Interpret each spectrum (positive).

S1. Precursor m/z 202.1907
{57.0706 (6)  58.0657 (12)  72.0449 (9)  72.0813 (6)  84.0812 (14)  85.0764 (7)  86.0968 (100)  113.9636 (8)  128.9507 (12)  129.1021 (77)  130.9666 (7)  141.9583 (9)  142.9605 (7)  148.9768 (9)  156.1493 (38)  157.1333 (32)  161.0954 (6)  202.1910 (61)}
Ion formula probably C10H24N3O+. Estimated probability 0.81. Eluted at 90 s.
Annotated peaks: m/z 202.1910 precursor; m/z 157.1333 C8H17N2O+ (loss of C2H7N); m/z 156.1493 C8H18N3+ (loss of C2H6O); m/z 129.1021 C6H13N2O+ (loss of C4H11N); m/z 86.0968 C5H12N+; m/z 85.0764 C4H9N2+; m/z 84.0812 C5H10N+; m/z 72.0813 C4H10N+; m/z 72.0449 C3H6NO+; m/z 58.0657 C3H8N+; m/z 57.0706 C4H9+

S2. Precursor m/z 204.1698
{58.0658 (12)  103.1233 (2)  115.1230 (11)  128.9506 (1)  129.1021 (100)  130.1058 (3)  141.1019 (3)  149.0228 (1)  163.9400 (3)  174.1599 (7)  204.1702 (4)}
Candidate ion formulas, none certain: C9H22N3O2+ (score 0.82, explains 80%). The first would be C9H21N3O2 as [M+H]+. Under C9H22N3O2+: assigned ions: 174.1599 C8H20N3O+, 129.1021 C6H13N2O+, 115.1230 C6H15N2+, 58.0658 C3H8N+. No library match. Eluted at 355 s.

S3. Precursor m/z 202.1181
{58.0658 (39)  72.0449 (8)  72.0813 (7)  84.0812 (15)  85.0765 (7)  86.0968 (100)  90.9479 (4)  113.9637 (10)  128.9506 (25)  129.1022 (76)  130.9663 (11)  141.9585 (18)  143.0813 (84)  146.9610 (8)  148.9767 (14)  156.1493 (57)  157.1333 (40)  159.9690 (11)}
Ion formula probably C8H16N3O3+. Estimated probability 0.80. Eluted at 250 s.
Annotated peaks: m/z 143.0813 C6H11N2O2+ (loss of C2H5NO); m/z 129.1022 C6H13N2O+ (loss of C2H3NO2); m/z 86.0968 C5H12N+; m/z 85.0765 C4H9N2+; m/z 84.0812 C5H10N+; m/z 72.0813 C4H10N+; m/z 72.0449 C3H6NO+; m/z 58.0658 C3H8N+

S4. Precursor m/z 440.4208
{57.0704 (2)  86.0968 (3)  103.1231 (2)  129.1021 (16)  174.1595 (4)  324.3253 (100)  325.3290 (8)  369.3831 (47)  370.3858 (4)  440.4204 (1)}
By mass alone: 129.1021 C6H13N2O+. Candidate ion formulas, none certain: C26H54N3O2+ (score 0.18, explains 85%). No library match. Eluted at 48 s.

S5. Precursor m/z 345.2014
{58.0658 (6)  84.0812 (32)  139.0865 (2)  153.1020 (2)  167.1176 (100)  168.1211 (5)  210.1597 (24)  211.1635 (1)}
By mass alone: 167.1176 C9H15N2O+, 84.0812 C5H10N+, 58.0658 C3H8N+. Possible markers: 84.0812 (lysine or pipecolate immonium). Candidate ion formulas, none certain: C17H33N2OS2+ (score 0.35, explains 72%); C16H29N2O6+ (score 0.18, explains 72%). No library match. Eluted at 356 s.

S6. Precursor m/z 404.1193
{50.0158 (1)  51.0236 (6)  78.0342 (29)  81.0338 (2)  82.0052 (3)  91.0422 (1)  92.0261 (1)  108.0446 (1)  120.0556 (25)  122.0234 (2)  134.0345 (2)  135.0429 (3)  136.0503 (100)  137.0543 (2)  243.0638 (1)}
By mass alone: 120.0556 C6H6N3+, 78.0342 C5H4N+, 51.0236 C4H3+. Candidate ion formulas, none certain: C17H18N5O7+ (score 0.29, explains 97%). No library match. Eluted at 257 s.

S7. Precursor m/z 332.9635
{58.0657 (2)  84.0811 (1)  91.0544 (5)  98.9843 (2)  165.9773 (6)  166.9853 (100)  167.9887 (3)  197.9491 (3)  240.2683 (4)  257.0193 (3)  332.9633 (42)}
Possibly a dimer of the ion at 166.9853. By mass alone: 91.0544 C7H7+. Candidate ion formulas, none certain: C7H8N2NaO8P2+ (score 0.10, explains 75%). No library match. Eluted at 46 s.

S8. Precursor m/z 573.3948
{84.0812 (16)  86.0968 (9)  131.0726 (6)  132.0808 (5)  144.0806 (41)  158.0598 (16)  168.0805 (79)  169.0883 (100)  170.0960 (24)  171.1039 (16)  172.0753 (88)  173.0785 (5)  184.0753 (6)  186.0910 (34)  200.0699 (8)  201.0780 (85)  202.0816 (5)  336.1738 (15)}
By mass alone: 170.0960 C12H12N+, 144.0806 C10H10N+, 132.0808 C9H10N+, 86.0968 C5H12N+, 84.0812 C5H10N+. Possible markers: 84.0812 (lysine or pipecolate immonium). Formula: undetermined. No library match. Eluted at 47 s.

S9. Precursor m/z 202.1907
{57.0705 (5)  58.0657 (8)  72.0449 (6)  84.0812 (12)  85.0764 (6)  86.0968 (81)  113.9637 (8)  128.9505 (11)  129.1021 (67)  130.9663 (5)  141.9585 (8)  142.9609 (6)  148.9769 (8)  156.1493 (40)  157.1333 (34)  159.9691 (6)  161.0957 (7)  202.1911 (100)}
Ion formula probably C10H24N3O+. Estimated probability 0.81. Eluted at 230 s.
Annotated peaks: m/z 202.1911 precursor; m/z 157.1333 C8H17N2O+ (loss of C2H7N); m/z 156.1493 C8H18N3+ (loss of C2H6O); m/z 129.1021 C6H13N2O+ (loss of C4H11N); m/z 86.0968 C5H12N+; m/z 85.0764 C4H9N2+; m/z 84.0812 C5H10N+; m/z 72.0449 C3H6NO+; m/z 58.0657 C3H8N+; m/z 57.0705 C4H9+

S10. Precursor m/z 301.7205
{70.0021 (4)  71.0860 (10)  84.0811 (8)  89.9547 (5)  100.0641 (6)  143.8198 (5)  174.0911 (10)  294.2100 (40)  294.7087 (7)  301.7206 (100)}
By mass alone: 84.0811 C5H10N+, 71.0860 C5H11+. Possible markers: 84.0811 (lysine or pipecolate immonium). Formula: undetermined. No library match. Eluted at 10 s.

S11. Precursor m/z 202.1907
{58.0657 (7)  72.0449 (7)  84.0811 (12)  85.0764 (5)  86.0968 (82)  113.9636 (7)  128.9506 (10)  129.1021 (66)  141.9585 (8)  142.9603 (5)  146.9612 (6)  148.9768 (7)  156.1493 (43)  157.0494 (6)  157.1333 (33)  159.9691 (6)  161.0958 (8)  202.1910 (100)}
Ion formula probably C10H24N3O+. Estimated probability 0.81. Eluted at 168 s.
Annotated peaks: m/z 202.1910 precursor; m/z 157.1333 C8H17N2O+ (loss of C2H7N); m/z 156.1493 C8H18N3+ (loss of C2H6O); m/z 129.1021 C6H13N2O+ (loss of C4H11N); m/z 86.0968 C5H12N+; m/z 85.0764 C4H9N2+; m/z 84.0811 C5H10N+; m/z 72.0449 C3H6NO+; m/z 58.0657 C3H8N+

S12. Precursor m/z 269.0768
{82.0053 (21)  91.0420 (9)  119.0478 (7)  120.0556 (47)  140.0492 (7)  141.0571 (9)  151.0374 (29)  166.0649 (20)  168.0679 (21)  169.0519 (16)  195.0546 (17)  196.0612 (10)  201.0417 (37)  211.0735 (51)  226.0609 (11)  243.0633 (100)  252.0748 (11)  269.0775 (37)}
Probably not a sample metabolite as such: calcium adduct ion, CaC8H18N2O4Na+. Estimated probability 0.61. Eluted at 257 s.

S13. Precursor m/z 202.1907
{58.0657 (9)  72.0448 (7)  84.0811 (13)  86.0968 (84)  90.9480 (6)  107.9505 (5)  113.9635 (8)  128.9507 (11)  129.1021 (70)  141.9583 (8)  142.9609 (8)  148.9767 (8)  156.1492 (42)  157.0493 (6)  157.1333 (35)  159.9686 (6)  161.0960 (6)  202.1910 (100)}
Ion formula probably C10H24N3O+. Estimated probability 0.81. Eluted at 133 s.
Annotated peaks: m/z 202.1910 precursor; m/z 157.1333 C8H17N2O+ (loss of C2H7N); m/z 156.1492 C8H18N3+ (loss of C2H6O); m/z 129.1021 C6H13N2O+ (loss of C4H11N); m/z 86.0968 C5H12N+; m/z 84.0811 C5H10N+; m/z 72.0448 C3H6NO+; m/z 58.0657 C3H8N+

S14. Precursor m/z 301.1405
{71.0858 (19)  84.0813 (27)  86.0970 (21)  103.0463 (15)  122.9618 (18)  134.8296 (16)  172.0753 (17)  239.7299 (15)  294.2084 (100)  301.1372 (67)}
By mass alone: 86.0970 C5H12N+, 84.0813 C5H10N+, 71.0858 C5H11+. Possible markers: 86.0970 (leucine or isoleucine immonium), 84.0813 (lysine or pipecolate immonium). Formula: undetermined. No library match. Eluted at 10 s.

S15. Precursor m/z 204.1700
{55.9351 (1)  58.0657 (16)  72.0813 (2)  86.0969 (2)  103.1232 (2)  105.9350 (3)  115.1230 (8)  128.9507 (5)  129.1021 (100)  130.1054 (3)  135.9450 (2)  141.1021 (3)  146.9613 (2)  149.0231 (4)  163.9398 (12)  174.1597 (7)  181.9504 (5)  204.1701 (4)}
By mass alone: 174.1597 C8H20N3O+, 129.1021 C6H13N2O+, 115.1230 C6H15N2+, 58.0657 C3H8N+. Candidate ion formulas, none certain: C9H22N3O2+ (score 0.45, explains 58%). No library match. Eluted at 117 s.

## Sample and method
Run type: blank
Method: carboxylic derivatization
Title: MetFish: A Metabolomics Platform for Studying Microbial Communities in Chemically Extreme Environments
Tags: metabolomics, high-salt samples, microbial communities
